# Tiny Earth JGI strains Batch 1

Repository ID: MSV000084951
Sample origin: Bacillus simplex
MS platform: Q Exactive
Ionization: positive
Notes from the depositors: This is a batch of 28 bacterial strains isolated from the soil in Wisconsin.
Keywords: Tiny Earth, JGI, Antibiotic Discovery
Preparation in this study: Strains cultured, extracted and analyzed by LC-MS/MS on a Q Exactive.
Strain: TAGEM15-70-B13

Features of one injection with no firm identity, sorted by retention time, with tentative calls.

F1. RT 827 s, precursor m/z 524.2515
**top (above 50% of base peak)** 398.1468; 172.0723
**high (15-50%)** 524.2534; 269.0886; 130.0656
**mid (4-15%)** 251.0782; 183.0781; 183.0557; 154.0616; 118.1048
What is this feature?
By mass alone: 172.0723 C6H10N3O3+, 154.0616 C6H8N3O2+, 130.0656 C9H8N+.

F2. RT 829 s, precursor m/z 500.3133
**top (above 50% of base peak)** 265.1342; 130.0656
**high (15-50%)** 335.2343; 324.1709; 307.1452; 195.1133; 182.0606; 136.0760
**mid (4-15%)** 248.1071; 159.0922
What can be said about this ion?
Tentative composition C28H42N3O5+. Class: Carboxylic acids and derivatives.
Peaks: 335.2343 = C19H31N2O3+ | 324.1709 = C19H22N3O2+ | 265.1342 = C17H17N2O+ | 248.1071 = C17H14NO+ | 195.1133 = C10H15N2O2+ | 182.0606 = C12H8NO+ | 159.0922 = C10H11N2+ | 136.0760 = C8H10NO+ | 130.0656 = C9H8N+

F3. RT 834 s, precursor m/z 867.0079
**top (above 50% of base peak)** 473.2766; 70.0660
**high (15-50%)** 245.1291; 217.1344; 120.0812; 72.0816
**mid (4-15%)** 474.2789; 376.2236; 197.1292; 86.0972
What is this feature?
By mass alone: 120.0812 C8H10N+, 86.0972 C5H12N+.

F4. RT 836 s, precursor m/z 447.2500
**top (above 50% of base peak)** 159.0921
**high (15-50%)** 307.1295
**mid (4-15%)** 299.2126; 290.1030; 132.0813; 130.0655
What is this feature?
Tentative composition C24H35N2O6+.
Peaks: 307.1295 = C15H19N2O5+ | 299.2126 = C19H27N2O+ | 290.1030 = C15H16NO5+ | 159.0921 = C10H11N2+ | 132.0813 = C9H10N+ | 130.0655 = C9H8N+

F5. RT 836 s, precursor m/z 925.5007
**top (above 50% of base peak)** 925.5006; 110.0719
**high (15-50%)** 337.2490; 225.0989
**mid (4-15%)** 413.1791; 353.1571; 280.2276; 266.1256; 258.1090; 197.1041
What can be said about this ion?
By mass alone: 110.0719 C5H8N3+.

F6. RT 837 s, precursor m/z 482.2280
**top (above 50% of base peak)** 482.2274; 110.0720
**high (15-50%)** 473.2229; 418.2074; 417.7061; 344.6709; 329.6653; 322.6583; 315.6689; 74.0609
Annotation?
By mass alone: 110.0720 C5H8N3+.

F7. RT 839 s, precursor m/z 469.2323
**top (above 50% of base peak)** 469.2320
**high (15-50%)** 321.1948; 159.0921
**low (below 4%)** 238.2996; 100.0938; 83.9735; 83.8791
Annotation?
Tentative composition C24H34N2NaO6+. Another ion of the same compound would help confirm this.
Peaks: 469.2320 = precursor | 321.1948 = C19H26N2NaO+ | 159.0921 = C10H11N2+

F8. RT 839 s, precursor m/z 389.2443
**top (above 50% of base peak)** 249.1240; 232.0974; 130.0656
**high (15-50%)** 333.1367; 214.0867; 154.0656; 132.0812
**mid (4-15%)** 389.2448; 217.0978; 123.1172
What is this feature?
Likely formula C22H32N2O4 ([M+H]+, ion C22H33N2O4+).
Peaks: 389.2448 = precursor | 249.1240 = C13H17N2O3+ | 232.0974 = C13H14NO3+ | 217.0978 = C12H13N2O2+ | 214.0867 = C13H12NO2+ | 154.0656 = C11H8N+ | 132.0812 = C9H10N+ | 130.0656 = C9H8N+ | 123.1172 = C9H15+
